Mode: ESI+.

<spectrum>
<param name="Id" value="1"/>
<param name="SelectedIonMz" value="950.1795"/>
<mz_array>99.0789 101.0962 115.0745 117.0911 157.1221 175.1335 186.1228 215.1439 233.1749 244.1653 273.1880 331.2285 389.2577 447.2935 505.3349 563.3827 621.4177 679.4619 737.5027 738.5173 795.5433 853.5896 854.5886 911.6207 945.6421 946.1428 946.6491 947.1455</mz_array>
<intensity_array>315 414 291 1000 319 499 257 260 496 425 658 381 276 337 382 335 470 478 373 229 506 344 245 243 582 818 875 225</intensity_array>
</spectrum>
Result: Fragments with one fitting formula: 117.0911 C6H13O2+, 101.0962 C6H13O+. Formula: undetermined. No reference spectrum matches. It comes off at 584 s.

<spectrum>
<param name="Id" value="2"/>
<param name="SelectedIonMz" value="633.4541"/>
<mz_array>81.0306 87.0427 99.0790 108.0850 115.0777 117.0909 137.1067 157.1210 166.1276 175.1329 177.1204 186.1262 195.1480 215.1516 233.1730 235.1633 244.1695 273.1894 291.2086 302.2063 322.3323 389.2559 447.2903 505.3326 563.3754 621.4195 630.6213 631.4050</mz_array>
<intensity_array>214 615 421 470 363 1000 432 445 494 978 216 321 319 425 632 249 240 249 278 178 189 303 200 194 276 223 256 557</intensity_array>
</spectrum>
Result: Fragments with one fitting formula: 137.1067 C8H13N2+, 117.0909 C6H13O2+. Formula: undetermined. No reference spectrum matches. It comes off at 585 s.

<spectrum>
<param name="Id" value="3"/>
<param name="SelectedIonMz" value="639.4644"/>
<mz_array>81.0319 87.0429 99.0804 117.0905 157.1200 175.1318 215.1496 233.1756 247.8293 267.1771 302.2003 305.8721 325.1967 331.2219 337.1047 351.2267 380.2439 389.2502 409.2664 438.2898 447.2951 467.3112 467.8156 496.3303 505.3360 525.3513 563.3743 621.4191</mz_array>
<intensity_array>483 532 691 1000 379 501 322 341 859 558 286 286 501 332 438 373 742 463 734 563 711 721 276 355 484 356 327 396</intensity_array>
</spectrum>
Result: Fragments with one fitting formula: 99.0804 C6H11O+. Formula: undetermined. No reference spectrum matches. It comes off at 585 s.

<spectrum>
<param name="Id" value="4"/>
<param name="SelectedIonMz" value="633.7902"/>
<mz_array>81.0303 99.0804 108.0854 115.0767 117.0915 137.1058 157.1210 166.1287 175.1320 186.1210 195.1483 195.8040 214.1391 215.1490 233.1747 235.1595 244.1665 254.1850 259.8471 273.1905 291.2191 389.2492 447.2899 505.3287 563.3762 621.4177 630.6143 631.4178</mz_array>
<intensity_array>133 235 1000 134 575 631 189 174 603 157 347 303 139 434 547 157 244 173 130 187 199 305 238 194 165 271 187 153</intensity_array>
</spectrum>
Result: Fragments with one fitting formula: 117.0915 C6H13O2+. Formula: undetermined. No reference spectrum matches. It comes off at 586 s.

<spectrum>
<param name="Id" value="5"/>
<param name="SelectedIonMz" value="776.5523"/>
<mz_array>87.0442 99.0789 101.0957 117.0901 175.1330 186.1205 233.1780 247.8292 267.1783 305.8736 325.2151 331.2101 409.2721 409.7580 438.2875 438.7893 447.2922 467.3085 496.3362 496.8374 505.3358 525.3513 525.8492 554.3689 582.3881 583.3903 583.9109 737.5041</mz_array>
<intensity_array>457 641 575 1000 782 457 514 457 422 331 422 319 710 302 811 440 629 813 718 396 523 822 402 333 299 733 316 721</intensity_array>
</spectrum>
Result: Fragments with one fitting formula: 87.0442 C4H7O2+. Formula: undetermined. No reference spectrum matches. It comes off at 586 s.

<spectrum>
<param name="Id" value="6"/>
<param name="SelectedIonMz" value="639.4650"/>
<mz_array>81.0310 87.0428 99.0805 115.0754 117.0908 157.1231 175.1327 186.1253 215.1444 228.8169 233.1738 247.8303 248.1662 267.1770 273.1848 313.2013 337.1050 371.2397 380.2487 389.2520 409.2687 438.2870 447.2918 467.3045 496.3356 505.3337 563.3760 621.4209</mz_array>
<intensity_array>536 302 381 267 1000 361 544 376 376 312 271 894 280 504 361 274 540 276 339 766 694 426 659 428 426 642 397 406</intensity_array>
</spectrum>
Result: Fragments with one fitting formula: 115.0754 C6H11O2+, 99.0805 C6H11O+. Formula: undetermined. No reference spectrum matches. It comes off at 587 s.

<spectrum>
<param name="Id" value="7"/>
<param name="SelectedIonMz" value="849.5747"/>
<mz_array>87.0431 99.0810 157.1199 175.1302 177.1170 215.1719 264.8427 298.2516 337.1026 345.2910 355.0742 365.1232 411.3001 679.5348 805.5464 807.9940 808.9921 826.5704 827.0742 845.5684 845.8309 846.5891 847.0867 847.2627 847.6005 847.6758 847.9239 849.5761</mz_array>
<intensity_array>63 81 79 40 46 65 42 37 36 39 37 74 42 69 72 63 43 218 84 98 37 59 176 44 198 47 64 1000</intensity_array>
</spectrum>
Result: Fragments with one fitting formula: 99.0810 C6H11O+, 87.0431 C4H7O2+. Formula: undetermined. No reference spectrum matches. It comes off at 587 s.

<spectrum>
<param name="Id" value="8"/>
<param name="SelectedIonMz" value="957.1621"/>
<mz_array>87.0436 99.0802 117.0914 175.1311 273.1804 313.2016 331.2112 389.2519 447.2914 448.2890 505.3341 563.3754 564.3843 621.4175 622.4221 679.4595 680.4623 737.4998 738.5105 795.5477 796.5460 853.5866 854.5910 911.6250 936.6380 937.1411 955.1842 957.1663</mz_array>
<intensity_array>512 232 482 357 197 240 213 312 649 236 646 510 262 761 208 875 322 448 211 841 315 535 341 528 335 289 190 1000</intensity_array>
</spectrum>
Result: Fragments with one fitting formula: 117.0914 C6H13O2+, 87.0436 C4H7O2+. Formula: undetermined. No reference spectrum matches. It comes off at 589 s.

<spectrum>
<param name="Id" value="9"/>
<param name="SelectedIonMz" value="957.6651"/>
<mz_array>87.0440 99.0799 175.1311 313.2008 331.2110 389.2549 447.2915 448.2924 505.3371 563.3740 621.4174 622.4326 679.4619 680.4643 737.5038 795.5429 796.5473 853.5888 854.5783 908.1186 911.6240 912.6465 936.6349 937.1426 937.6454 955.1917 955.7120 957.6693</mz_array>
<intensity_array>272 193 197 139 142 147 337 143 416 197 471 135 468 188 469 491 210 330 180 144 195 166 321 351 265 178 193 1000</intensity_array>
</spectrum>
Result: Losses from the precursor: CH3NO to 912.6465, C2H6O to 911.6240. Fragments with one fitting formula: 87.0440 C4H7O2+. Formula: undetermined. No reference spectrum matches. It comes off at 591 s.

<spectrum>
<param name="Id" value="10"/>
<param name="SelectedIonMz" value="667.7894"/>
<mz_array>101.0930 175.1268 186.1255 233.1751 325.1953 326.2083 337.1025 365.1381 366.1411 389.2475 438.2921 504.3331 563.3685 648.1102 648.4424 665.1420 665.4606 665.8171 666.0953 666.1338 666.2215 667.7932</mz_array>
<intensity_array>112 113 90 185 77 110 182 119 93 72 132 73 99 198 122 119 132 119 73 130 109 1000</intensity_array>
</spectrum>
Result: Likely inorganic or metal-containing ion. A better scan would help confirm this. Estimated probability 0.77. It comes off at 592 s.

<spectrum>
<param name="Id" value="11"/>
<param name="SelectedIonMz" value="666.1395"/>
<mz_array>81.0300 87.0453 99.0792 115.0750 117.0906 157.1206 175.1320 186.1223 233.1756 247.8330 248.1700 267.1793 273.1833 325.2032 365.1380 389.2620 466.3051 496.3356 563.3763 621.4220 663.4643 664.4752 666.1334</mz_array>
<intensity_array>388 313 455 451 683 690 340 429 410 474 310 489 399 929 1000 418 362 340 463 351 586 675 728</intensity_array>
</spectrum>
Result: Likely inorganic or metal-containing ion. A better scan would help confirm this. Estimated probability 0.78. It comes off at 593 s.

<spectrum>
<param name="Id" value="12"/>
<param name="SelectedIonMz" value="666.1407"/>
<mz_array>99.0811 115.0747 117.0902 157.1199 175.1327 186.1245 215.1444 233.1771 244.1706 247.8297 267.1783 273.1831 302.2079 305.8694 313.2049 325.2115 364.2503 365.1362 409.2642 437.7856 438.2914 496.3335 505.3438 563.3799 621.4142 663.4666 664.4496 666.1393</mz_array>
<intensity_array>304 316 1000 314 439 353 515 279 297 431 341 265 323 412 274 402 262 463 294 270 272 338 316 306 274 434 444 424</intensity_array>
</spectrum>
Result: Likely inorganic or metal-containing ion. A better scan would help confirm this. Estimated probability 0.78. It comes off at 594 s.

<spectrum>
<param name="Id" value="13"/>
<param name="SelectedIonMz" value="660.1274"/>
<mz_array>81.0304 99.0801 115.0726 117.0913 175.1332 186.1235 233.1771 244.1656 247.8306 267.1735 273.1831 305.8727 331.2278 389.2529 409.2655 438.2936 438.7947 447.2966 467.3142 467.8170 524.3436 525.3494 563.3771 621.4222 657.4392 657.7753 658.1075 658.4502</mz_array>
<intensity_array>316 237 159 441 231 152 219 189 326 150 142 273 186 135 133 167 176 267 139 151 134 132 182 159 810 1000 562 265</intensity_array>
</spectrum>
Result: Fragments with one fitting formula: 117.0913 C6H13O2+. Formula: undetermined. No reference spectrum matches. It comes off at 596 s.

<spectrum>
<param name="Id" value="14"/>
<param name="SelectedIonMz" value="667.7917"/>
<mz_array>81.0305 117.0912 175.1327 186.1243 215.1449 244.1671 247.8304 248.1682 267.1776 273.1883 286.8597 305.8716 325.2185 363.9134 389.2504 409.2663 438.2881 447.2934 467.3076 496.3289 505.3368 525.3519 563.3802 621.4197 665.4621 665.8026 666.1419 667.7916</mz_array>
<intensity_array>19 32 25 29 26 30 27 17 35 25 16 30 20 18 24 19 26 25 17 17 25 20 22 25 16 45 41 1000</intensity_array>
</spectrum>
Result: Likely inorganic or metal-containing ion. A better scan would help confirm this. Estimated probability 0.78. It comes off at 598 s.

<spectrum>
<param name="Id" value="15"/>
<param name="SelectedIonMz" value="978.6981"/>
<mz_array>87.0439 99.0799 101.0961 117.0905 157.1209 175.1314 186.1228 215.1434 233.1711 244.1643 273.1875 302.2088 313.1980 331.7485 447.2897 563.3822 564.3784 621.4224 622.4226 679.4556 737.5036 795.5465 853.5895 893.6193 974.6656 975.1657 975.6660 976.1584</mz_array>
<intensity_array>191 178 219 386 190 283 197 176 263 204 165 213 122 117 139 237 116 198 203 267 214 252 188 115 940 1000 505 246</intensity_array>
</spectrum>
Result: Fragments with one fitting formula: 101.0961 C6H13O+, 87.0439 C4H7O2+. Formula: undetermined. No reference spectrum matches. It comes off at 599 s.

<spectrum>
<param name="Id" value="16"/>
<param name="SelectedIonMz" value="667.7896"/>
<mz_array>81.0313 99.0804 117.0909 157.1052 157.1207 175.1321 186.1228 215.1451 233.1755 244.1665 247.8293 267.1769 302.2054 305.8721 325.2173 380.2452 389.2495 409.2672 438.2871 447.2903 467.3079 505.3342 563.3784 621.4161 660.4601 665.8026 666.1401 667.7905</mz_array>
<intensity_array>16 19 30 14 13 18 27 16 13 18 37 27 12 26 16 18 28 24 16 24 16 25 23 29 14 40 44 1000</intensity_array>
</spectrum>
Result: Likely inorganic or metal-containing ion. A better scan would help confirm this. Estimated probability 0.78. It comes off at 599 s.

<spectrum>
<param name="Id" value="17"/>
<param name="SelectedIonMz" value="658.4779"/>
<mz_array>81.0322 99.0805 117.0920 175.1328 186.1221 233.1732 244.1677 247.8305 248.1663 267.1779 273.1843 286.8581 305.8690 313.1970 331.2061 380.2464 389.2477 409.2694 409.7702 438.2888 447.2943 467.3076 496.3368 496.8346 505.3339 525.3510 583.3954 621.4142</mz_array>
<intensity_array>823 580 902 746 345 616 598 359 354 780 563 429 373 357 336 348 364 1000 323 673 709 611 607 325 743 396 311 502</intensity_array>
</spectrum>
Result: Fragments with one fitting formula: 99.0805 C6H11O+. Formula: undetermined. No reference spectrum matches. It comes off at 600 s.

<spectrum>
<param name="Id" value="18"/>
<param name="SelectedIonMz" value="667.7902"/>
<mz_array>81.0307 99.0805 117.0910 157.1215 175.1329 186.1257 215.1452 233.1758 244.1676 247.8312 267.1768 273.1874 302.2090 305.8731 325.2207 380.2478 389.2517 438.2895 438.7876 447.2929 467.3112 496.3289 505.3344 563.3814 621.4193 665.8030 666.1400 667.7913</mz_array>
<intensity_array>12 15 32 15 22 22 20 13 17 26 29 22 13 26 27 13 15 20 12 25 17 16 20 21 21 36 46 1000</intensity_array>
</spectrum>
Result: Likely inorganic or metal-containing ion. A better scan would help confirm this. Estimated probability 0.78. It comes off at 600 s.

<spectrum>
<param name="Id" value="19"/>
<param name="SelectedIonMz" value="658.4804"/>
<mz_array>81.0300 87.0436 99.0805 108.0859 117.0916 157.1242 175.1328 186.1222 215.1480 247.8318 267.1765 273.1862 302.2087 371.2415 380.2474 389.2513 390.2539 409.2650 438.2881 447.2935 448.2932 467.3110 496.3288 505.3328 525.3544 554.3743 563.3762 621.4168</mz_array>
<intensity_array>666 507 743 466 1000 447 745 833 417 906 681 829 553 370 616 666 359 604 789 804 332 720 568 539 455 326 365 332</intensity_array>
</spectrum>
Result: Fragments with one fitting formula: 117.0916 C6H13O2+, 99.0805 C6H11O+, 87.0436 C4H7O2+. Formula: undetermined. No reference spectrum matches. It comes off at 600 s.

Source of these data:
Species: Homo sapiens
Instrument: maXis
Sample: material: feces
Data set: Danone fermentation study
Tags: fecal, fermentation, fermented foods
